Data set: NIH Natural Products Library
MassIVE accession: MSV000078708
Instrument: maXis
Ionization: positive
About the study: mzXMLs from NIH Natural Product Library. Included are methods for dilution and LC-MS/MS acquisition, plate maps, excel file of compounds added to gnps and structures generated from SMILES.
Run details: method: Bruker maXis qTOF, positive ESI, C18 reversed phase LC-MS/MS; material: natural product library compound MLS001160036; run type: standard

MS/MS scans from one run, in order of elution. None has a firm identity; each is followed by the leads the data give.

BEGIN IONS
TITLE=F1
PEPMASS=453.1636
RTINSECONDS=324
142.8909 41
146.0210 73
150.9746 52
169.0712 40
186.9239 44
218.0977 100 C16H12N+
219.0961 47 C12H15N2S+
222.0936 49
233.0821 73
235.1376 42
244.1097 50
265.0442 41 C15H9N2OS+ (C13H16O lost)
265.1057 38 C18H17S+ (C10H8N2O2 lost)
323.1829 53 C25H23+ (C3H2N2O2S lost)
349.1898 46
367.0945 38 C23H15N2OS+ (C5H10O lost)
376.1105 40
402.1206 42
END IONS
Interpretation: Tentative composition C28H25N2O2S+. A better scan would help confirm this. Confidence 0.71.
Chance of each structure for C28H24N2O2S [M+H]+: COc1ccccc1C1C(=O)C2Cc3c([nH]c4ccccc34)C(c3ccc(C)cc3)N2C1=S (24%); something else (76%)

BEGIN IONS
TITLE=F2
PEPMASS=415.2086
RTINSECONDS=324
105.0342 14 C7H5O+
107.0888 25
115.0533 14 C9H7+
117.0752 13
119.0453 4
119.0855 100 C9H11+
120.0920 13
135.0852 9
142.0689 13
229.1065 13 C11H17O5+ (C13H14O lost)
249.9458 3
250.8655 11
328.0492 9
328.8824 9
329.1063 9 C18H17O6+ (C6H14 lost)
342.2513 8
372.1684 7
END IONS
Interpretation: Tentative composition C24H31O6+. A better scan would help confirm this. Confidence 0.79.

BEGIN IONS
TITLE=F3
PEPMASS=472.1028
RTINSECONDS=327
146.0236 44
184.0627 18
217.0916 29
218.0977 100 C16H12N+
219.1014 12
242.0392 13 C14H9ClNO+
251.0511 12
252.0588 33
253.0632 14
254.0668 13
264.0571 42
265.0647 15
266.0566 22
270.0333 12
272.0998 14
292.0520 20
376.1291 16
413.0886 17
END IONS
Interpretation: Ion C26H19ClN3O4+, likely [M+H]+ of C26H18ClN3O4; structure open. Class: Indoles and derivatives. Confidence 0.87.
Chance of each structure for C26H18ClN3O4 [M+H]+: O=C(O)c1ccccc1N1C(=O)C2Cc3c([nH]c4ccccc34)C(c3cccc(Cl)c3)N2C1=O (52%); something else (48%)

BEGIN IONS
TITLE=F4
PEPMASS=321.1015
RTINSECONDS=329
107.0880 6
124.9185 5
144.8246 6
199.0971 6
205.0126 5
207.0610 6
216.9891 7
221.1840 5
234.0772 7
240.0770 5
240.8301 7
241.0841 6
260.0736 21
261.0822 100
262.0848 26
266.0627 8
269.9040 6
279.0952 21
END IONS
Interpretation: Tentative composition C20H14N2NaO+. Another ion of the same compound would help confirm this. Some main peaks are unassigned, so the spectrum may be mixed.

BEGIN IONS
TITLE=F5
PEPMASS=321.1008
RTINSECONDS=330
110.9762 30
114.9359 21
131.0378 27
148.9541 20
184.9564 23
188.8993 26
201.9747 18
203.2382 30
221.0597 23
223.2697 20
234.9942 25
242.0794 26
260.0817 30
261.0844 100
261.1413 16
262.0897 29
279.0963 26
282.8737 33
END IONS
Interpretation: Tentative composition C20H14N2NaO+. Another ion of the same compound would help confirm this. Some main peaks are unassigned, so the spectrum may be mixed.

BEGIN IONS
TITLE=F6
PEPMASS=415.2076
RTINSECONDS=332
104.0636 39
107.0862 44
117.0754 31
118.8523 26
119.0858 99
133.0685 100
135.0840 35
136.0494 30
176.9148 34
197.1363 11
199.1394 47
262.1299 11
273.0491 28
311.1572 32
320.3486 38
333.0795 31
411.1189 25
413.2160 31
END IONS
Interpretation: Ion C22H32NaO6+, likely [M+Na]+ of C22H32O6; structure open. Some main peaks are unassigned, so the spectrum may be mixed.

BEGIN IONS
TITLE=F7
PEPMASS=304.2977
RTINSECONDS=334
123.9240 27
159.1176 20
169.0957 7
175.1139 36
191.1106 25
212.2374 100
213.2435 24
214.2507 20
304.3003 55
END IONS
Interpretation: Tentative composition C21H38N+.

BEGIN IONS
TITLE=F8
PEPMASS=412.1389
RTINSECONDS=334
97.9888 34
107.0860 30
119.0875 100
133.0655 44
133.1239 6
145.1026 27
153.8347 21
185.0512 20
251.0454 28
265.8811 37
302.0580 34
321.0717 35 C21H11FNaO+ (C2H9N3O lost)
329.1318 25
333.8789 34
341.1920 13
393.8071 28
394.3128 7
412.1444 77 C23H20FN3NaO2+ precursor
END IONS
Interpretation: Ion C23H20FN3NaO2+, likely [M+Na]+ of C23H20FN3O2; structure open. Class: Harmala alkaloids. Another ion of the same compound would help confirm this. Confidence 0.82.

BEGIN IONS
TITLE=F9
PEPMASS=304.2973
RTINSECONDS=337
137.1332 27 C10H17+ (C11H21N lost)
212.2388 100 C14H30N+ (C7H8 lost)
213.2433 28
214.9328 6
237.1010 22
254.9421 4
255.9155 17
260.0713 13
261.0837 18
261.2345 6
END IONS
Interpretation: Tentatively Benzododecinium, CCCCCCCCCCCC[N+](C)(C)Cc1ccccc1 or a related isomer (C21H38N, [M]+). Confidence 0.53.
Chance of each structure for C21H38N [M]+: Benzododecinium, CCCCCCCCCCCC[N+](C)(C)Cc1ccccc1 (53%); something else (47%)

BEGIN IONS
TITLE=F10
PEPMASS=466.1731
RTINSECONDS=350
105.0704 6 C8H9+
146.0244 13
169.0771 3
217.0887 10
218.0979 100 C16H12N+
219.1008 17
220.1119 4
222.0931 14 C15H12NO+
231.1030 5 C14H15O3+
232.1124 32 C17H14N+
233.1166 7
244.1113 13
247.0856 4 C16H11N2O+
250.0865 8 C16H12NO2+
272.1084 11 C19H14NO+ (C9H10N2O3 lost)
287.1204 3
391.1432 10 C26H19N2O2+ (C2H5NO2 lost)
392.1506 5
END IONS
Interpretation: Tentatively COC(=O)c1ccccc1N1C(=O)C2Cc3c([nH]c4ccccc34)C(c3ccc(C)cc3)N2C1=O or a related isomer (C28H23N3O4, [M+H]+). Class: Indoles and derivatives. Confidence 0.51.

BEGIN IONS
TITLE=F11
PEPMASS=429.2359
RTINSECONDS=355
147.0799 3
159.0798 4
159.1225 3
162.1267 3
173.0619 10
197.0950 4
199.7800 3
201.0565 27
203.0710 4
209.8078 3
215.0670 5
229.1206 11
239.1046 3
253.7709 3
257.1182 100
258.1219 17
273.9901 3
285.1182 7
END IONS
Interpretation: Ranked ion formulas (unconfirmed): C24H33N2O5+ (score 0.19, explains 76%).

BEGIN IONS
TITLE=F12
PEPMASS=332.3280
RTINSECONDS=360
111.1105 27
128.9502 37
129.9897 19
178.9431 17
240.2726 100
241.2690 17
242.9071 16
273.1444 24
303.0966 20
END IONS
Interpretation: Tentative composition C23H42N+. Some main peaks are unassigned, so the spectrum may be mixed.

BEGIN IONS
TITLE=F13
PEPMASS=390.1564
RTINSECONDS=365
99.9073 11
104.0555 15
121.0298 15 C7H5O2+
134.0902 14
232.0656 11
235.0830 10
241.0806 16 C14H10FN2O+ (C9H11NO lost)
259.9434 14
260.0750 13
261.0846 100 C17H10FN2+ (C6H11NO2 lost)
262.0719 12
262.0781 12 C16H9FN3+ (C7H12O2 lost)
263.1008 13 C17H12FN2+ (C6H9NO2 lost)
279.0908 27
280.0992 12
289.0884 15
307.0876 14 C18H12FN2O2+ (C5H9N lost)
309.1523 12
END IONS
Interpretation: [M+H]+ of C23H20FN3O2; probably O=C(NCC1CCCO1)c1cc2c3ccccc3nc-2c(-c2ccc(F)cc2)[nH]1 or a near isomer. A better scan would help confirm this. Confidence 0.71.
Chance of each structure for C23H20FN3O2 [M+H]+: O=C(NCC1CCCO1)c1cc2c3ccccc3nc-2c(-c2ccc(F)cc2)[nH]1 (37%); O=C(NCC1CCCO1)c1cc2c([nH]c3ccccc32)c(-c2ccc(F)cc2)n1 (25%); something else (38%)

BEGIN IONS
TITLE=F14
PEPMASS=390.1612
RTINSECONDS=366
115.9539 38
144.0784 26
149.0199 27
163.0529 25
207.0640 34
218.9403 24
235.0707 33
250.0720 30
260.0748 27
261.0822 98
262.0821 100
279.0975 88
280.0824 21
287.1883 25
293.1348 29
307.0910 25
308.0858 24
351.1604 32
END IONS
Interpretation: Tentatively O=C(NCC1CCCO1)c1cc2c3ccccc3nc-2c(-c2ccc(F)cc2)[nH]1 (C23H20FN3O2, [M+H]+).

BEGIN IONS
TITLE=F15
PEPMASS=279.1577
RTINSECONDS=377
111.9174 3
112.0248 3
114.1392 3
120.0441 2
120.8763 2
121.0287 18 C7H5O2+ (C9H18O2 lost)
122.0345 2
122.8868 2
144.1283 3
145.9668 3
148.9759 2
149.0244 100 C8H5O3+ (C8H18O lost)
150.0307 12
151.1262 2
160.9882 3
168.0334 3
196.9655 3
214.0174 2
END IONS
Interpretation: Ion C16H23O4+, likely [M+H]+ of C16H22O4; structure open. Class: Benzene and substituted derivatives. Confidence 0.90.
Chance of each structure for C16H22O4 [M+H]+: Dibutyl phthalate, CCCCOC(=O)c1ccccc1C(=O)OCCCC (26%); Diisobutyl phthalate, CC(C)COC(=O)c1ccccc1C(=O)OCC(C)C (9%); Butyl isobutyl phthalate, CCCCOC(=O)c1ccccc1C(=O)OCC(C)C (4%); something else (61%)

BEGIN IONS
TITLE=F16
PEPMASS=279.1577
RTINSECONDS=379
101.9929 6
117.0021 5
121.0276 14 C7H5O2+ (C9H18O2 lost)
144.0210 4
149.0236 100 C8H5O3+ (C8H18O lost)
150.0262 16
150.9478 5
151.0163 7
151.1777 6
156.0893 5
167.0444 6
193.9994 2
216.9832 8
END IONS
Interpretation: Ion C16H23O4+, likely [M+H]+ of C16H22O4; structure open. Class: Benzene and substituted derivatives. Confidence 0.89.
Chance of each structure for C16H22O4 [M+H]+: Dibutyl phthalate, CCCCOC(=O)c1ccccc1C(=O)OCCCC (30%); Diisobutyl phthalate, CC(C)COC(=O)c1ccccc1C(=O)OCC(C)C (8%); something else (62%)

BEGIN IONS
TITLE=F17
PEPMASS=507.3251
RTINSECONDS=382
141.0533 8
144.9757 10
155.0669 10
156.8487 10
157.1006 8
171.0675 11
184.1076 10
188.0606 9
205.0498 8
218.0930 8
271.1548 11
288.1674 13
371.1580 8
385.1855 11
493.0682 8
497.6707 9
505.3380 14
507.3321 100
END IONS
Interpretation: Tentative composition C29H47O7+. A better scan would help confirm this.

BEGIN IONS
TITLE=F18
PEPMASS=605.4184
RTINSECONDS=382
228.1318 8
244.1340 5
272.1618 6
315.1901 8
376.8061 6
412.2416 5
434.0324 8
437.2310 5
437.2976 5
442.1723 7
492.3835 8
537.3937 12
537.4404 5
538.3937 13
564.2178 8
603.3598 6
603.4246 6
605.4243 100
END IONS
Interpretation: Tentative composition C30H62NaO10+. Another ion of the same compound would help confirm this.

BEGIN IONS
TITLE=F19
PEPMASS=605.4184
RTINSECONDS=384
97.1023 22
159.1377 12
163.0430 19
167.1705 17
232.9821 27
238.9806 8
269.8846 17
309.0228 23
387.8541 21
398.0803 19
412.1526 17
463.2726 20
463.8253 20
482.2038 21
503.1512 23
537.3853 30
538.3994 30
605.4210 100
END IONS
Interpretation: Tentative composition C30H62NaO10+. Another ion of the same compound would help confirm this. Some main peaks are unassigned, so the spectrum may be mixed.

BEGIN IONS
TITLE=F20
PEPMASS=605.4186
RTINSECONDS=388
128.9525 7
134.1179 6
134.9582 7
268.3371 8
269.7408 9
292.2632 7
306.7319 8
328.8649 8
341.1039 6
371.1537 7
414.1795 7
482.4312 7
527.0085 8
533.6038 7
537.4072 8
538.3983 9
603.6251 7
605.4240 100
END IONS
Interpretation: Tentative composition C30H62NaO10+. Another ion of the same compound would help confirm this.

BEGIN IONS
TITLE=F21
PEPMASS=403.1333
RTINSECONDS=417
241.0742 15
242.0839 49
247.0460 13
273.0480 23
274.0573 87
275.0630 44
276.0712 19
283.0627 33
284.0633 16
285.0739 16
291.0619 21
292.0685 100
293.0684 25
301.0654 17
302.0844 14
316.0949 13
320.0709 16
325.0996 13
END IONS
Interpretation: Ranked ion formulas (unconfirmed): C20H23N2O5S+ (score 0.17, explains 100%).

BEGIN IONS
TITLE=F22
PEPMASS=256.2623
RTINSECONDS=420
102.0933 35 C5H12NO+ (C11H22 lost)
116.1059 25 C6H14NO+ (C10H20 lost)
174.9109 29
183.0987 12
186.1844 23 C11H24NO+ (C5H10 lost)
197.1080 28
204.0731 14
210.0428 3
256.2656 100 C16H34NO+ precursor
END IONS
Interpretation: [M+H]+ of C16H33NO; probably amylamine-C11:0, CCCCCCCCCCC(=O)NCCCCC or a near isomer. Confidence 0.74.
Chance of each structure for C16H33NO [M+H]+: N-undecylpentanamide, CCCCCCCCCCCNC(=O)CCCC (17%); amylamine-C11:0, CCCCCCCCCCC(=O)NCCCCC (6%); N-(3-methylbutyl)undecanamide, CCCCCCCCCCC(=O)NCCC(C)C (4%); N-(9-methyldecyl)pentanamide, CCCCC(=O)NCCCCCCCCC(C)C (3%); something else (70%)

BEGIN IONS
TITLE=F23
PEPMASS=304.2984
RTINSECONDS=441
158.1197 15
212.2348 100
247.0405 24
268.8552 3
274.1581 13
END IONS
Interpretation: Tentative composition C21H38N+. Some main peaks are unassigned, so the spectrum may be mixed.

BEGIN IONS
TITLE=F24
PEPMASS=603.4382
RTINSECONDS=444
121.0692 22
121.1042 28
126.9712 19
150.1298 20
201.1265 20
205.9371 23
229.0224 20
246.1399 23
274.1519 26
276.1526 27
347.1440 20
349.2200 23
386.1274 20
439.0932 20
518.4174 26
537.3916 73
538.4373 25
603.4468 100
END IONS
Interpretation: Unassigned.

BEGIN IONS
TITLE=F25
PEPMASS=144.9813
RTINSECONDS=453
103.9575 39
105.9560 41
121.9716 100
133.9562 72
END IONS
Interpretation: Tentative composition C2H7ClO3P+. Some main peaks are unassigned, so the spectrum may be mixed.
